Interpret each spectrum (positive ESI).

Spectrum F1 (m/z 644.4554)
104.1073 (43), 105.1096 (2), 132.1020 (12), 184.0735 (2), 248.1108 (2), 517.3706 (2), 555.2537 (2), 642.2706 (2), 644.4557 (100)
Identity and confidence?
[M+H]+ of C38H61NO7; probably CCC=CCC=CCC=CCC=CCC=CCC=CCC=CCCCCCC(=O)OCC(O)COC(OCC[N+](C)(C)C)C(=O)[O-] or a near isomer. It comes off at 1516 s.
Ranked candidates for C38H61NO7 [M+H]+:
CCC=CCC=CCC=CCC=CCC=CCC=CCC=CCCCCCC(=O)OCC(O)COC(OCC[N+](C)(C)C)C(=O)[O-] 0.74
not listed 0.26
Fragment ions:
104.1073 = C5H14NO+
132.1020 = C6H14NO2+
517.3706 = C35H49O3+ (loss of C3H13NO4)
644.4557 = C38H62NO7+ precursor

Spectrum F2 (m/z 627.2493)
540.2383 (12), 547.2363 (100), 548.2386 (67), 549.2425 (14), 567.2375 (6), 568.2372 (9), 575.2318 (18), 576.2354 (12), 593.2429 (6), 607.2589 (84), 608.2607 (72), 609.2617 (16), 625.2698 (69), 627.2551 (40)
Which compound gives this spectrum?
Tentative composition C34H35N4O8+. It comes off at 1524 s.

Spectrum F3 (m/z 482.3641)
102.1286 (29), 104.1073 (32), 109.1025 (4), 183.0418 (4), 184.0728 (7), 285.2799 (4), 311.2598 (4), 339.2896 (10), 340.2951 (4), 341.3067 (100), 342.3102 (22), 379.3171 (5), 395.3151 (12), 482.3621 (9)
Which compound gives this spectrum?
A weak lead: LPC O-16:0, C24H52NO6P, [M+H]+. This scan alone may not settle the call. It comes off at 1525 s.
Fragment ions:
102.1286 = C6H16N+
104.1073 = C5H14NO+
109.1025 = C8H13+
184.0728 = C5H15NO4P+
285.2799 = C18H37O2+ (loss of C6H16NO4P)
339.2896 = C21H39O3+ (loss of C3H14NO3P)
341.3067 = C21H41O3+ (loss of C3H12NO3P)
482.3621 = C24H53NO6P+ precursor

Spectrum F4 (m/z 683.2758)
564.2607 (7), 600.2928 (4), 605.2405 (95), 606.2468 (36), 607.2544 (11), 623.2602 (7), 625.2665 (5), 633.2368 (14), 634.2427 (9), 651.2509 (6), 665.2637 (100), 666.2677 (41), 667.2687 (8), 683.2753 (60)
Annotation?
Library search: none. Tentative formulas, best first: C34H40FN4O10+, score 0.60; C37H39N4O9+, score 0.10. Top candidate: [M+H]+ of C34H39FN4O10. Under C34H40FN4O10+: peaks explained: 665.2637 C34H38FN4O9+, 651.2509 C33H36FN4O9+, 634.2427 C33H36N3O10+, 633.2368 C33H34FN4O8+, 625.2665 C32H38FN4O8+, 623.2602 C33H39N2O10+. Precursor loses H2O to 665.2637. It comes off at 1542 s.

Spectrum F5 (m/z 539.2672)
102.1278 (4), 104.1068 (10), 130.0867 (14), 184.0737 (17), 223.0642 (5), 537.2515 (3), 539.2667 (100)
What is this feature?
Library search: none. No confident formula. By mass alone: 104.1068 C5H14NO+, 102.1278 C6H16N+. Commonly read as 104.1068 (choline), though other structures fit. It comes off at 1562 s.

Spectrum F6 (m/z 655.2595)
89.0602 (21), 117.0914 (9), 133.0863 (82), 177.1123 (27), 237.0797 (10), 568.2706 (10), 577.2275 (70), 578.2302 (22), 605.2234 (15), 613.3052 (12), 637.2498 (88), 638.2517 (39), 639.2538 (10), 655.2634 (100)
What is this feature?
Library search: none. No confident formula. By mass alone: 89.0602 C4H9O2+. Commonly read as 89.0602 (polyethylene glycol unit), though other structures fit. It comes off at 1587 s.

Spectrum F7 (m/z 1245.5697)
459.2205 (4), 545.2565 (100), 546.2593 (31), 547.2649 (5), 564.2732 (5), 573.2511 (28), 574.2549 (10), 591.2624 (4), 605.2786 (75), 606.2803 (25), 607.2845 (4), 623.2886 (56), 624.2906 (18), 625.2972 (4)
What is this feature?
Tentative composition C72H77N8O12+. Much of the strong signal is not assigned to this ion. It comes off at 1593 s.

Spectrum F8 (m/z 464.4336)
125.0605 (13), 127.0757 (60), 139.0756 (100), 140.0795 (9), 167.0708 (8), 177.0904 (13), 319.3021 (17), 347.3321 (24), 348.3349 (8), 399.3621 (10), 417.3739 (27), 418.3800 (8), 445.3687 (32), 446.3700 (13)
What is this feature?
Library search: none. No confident formula. By mass alone: 125.0605 C7H9O2+. It comes off at 1595 s.

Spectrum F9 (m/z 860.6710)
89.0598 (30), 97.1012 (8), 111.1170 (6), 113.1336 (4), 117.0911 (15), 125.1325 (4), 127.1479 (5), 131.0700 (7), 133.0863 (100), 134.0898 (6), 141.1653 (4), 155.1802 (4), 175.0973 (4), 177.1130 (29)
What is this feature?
Tentatively CCCCCCCCCCCCCCCCCCOCCOCCOCCOCCOCCOCCOCCOCCOCCOCCOCCOCCOCCO or a related isomer (C44H90O14, [M+NH4]+). Class: Organooxygen compounds. It comes off at 1617 s.
Ranked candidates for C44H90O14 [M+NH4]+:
CCCCCCCCCCCCCCCCCCOCCOCCOCCOCCOCCOCCOCCOCCOCCOCCOCCOCCOCCO 0.56
not listed 0.44
Fragment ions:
89.0598 = C4H9O2+
97.1012 = C7H13+
111.1170 = C8H15+
113.1336 = C8H17+
117.0911 = C6H13O2+
127.1479 = C9H19+
131.0700 = C6H11O3+
133.0863 = C6H13O3+
141.1653 = C10H21+
175.0973 = C8H15O4+
177.1130 = C8H17O4+

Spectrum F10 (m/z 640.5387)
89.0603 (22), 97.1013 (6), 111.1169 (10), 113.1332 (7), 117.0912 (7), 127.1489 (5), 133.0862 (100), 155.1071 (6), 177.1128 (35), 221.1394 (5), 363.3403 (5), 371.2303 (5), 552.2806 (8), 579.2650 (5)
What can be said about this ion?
Tentatively CCCCCCCCCCCCCCCCCCOCCOCCOCCOCCOCCOCCOCCOCCO or a related isomer (C34H70O9, [M+NH4]+). Class: Organooxygen compounds. It comes off at 1626 s.
Ranked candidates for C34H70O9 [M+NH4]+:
CCCCCCCCCCCCCCCCCCOCCOCCOCCOCCOCCOCCOCCOCCO 0.65
not listed 0.35
Fragment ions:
97.1013 = C7H13+
111.1169 = C8H15+
113.1332 = C8H17+
117.0912 = C6H13O2+
127.1489 = C9H19+
155.1071 = C9H15O2+
371.2303 = C16H35O9+

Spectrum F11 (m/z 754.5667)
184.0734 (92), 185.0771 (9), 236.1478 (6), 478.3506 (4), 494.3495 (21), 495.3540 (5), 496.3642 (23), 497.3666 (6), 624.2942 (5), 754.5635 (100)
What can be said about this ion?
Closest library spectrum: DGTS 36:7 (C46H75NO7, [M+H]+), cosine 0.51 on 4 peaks; too weak to name it. No confident formula. It comes off at 1633 s.

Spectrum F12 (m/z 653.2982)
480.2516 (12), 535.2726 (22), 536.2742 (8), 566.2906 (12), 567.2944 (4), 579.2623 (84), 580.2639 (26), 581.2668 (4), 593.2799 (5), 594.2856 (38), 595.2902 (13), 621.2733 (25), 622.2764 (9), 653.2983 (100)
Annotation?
Ion C37H41N4O7+, likely [M+H]+ of C37H40N4O7; structure open. It comes off at 1659 s.
Ranked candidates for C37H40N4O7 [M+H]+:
C=Cc1c2[nH]c(c1C)C=C1N=C(C(=C(O)C(=O)OC)C3=NC(=CC4=NC(=C2)C(C)=C4CC)C(C)=C3C(=O)OC)C(CCC(=O)OC)C1C 0.13
not listed 0.87
Fragment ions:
579.2623 = C34H35N4O5+ (loss of C3H6O2)
593.2799 = C35H37N4O5+ (loss of C2H4O2)
621.2733 = C36H37N4O6+ (loss of CH4O)
653.2983 = C37H41N4O7+ precursor

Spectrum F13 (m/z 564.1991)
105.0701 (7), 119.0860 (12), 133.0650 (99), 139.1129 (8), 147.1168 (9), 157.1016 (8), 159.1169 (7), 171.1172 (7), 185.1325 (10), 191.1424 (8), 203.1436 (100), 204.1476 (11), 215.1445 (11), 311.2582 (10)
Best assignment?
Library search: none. No confident formula. By mass alone: 171.1172 C13H15+, 159.1169 C12H15+, 157.1016 C12H13+, 147.1168 C11H15+, 139.1129 C9H15O+, 119.0860 C9H11+, 105.0701 C8H9+. It comes off at 1666 s.

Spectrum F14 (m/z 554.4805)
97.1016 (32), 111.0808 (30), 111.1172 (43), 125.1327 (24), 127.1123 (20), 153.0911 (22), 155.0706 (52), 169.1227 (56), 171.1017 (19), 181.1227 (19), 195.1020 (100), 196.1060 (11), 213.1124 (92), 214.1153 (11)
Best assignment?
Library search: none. Tentative formulas, best first: C33H64NO5+, score 0.67. Top candidate: [M+NH4]+ of C33H60O5. Under C33H64NO5+: main product ions: 213.1124 C11H17O4+, 195.1020 C11H15O3+, 181.1227 C11H17O2+, 171.1017 C9H15O3+, 169.1227 C10H17O2+, 155.0706 C8H11O3+, 153.0911 C9H13O2+, 127.1123 C8H15O+, 125.1327 C9H17+, 111.1172 C8H15+, 111.0808 C7H11O+, 97.1016 C7H13+. It comes off at 1670 s.

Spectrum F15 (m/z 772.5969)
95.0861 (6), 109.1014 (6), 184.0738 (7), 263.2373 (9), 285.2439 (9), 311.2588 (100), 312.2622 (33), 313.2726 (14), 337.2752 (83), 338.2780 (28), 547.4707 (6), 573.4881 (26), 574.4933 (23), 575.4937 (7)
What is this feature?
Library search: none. No confident formula. By mass alone: 109.1014 C8H13+, 95.0861 C7H11+. It comes off at 1672 s.

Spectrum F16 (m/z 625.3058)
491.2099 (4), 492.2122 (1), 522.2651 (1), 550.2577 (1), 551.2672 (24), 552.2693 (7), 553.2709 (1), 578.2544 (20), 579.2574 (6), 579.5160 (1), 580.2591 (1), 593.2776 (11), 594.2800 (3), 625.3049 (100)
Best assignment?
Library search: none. Tentative formulas, best first: C35H45O10+, score 0.31. Precursor loses CH4O to 593.2776. It comes off at 1694 s.

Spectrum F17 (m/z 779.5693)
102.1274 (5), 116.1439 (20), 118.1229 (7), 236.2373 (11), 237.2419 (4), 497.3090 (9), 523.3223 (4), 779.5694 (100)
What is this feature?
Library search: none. No confident formula. By mass alone: 118.1229 C6H16NO+, 116.1439 C7H18N+, 102.1274 C6H16N+. It comes off at 1743 s.

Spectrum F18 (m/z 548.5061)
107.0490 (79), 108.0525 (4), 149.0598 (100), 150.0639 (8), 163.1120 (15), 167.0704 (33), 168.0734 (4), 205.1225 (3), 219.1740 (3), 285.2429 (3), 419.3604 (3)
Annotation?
[M+NH4]+ of C35H62O3; probably Irganox 1076, CCCCCCCCCCCCCCCCCCOC(=O)CCc1cc(C(C)(C)C)c(O)c(C(C)(C)C)c1 or a near isomer. Class: Fatty Acyls. It comes off at 1826 s.
Ranked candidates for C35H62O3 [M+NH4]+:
Irganox 1076, CCCCCCCCCCCCCCCCCCOC(=O)CCc1cc(C(C)(C)C)c(O)c(C(C)(C)C)c1 0.81
not listed 0.19
Fragment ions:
107.0490 = C7H7O+
149.0598 = C9H9O2+
163.1120 = C11H15O+
167.0704 = C9H11O3+

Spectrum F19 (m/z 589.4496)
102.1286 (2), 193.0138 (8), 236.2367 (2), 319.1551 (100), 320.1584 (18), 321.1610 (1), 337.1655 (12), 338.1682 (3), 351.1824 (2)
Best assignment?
Ion C36H61O6+, likely [M+H]+ of C36H60O6; structure open. Class: Benzene and substituted derivatives. It comes off at 1861 s.
Ranked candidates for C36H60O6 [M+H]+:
trinonyl benzene-1,2,4-tricarboxylate, CCCCCCCCCOC(=O)c1ccc(C(=O)OCCCCCCCCC)c(C(=O)OCCCCCCCCC)c1 0.22
tris(7-methyloctyl) benzene-1,2,4-tricarboxylate, CC(C)CCCCCCOC(=O)c1ccc(C(=O)OCCCCCCC(C)C)c(C(=O)OCCCCCCC(C)C)c1 0.17
trinonyl benzene-1,2,3-tricarboxylate, CCCCCCCCCOC(=O)c1cccc(C(=O)OCCCCCCCCC)c1C(=O)OCCCCCCCCC 0.03
not listed 0.58
Fragment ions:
193.0138 = C9H5O5+
319.1551 = C18H23O5+
337.1655 = C18H25O6+

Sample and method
Source given for the study: freshwater phytoplankton environmental sample
Instrument: impact
Study design: Phytoplankton and cyanopeptide profiles were studied in three hypertrophic fishponds sampled monthly from April to September. Plankton-net biomass extracts were analysed by LC-MS/MS and GNPS molecular networking.
Preparation in this study: Freeze-dried plankton biomass (~20 mg) ground and extracted 3x with 75% MeOH, evaporated, dissolved in DMSO (4 mg/mL). UHPLC C18 Kinetex column, water/acetonitrile with 0.1% formic acid, Bruker Impact HD ESI-QTOF MS/MS.
Material: plankton net biomass from pond surface water
Extract: 75% methanol in water
Setting: eutrophic fishpond
Method: C18 reversed-phase, ESI positive, Bruker Impact HD QTOF
Project: Dataset Creation from GNPS Molcular Networking
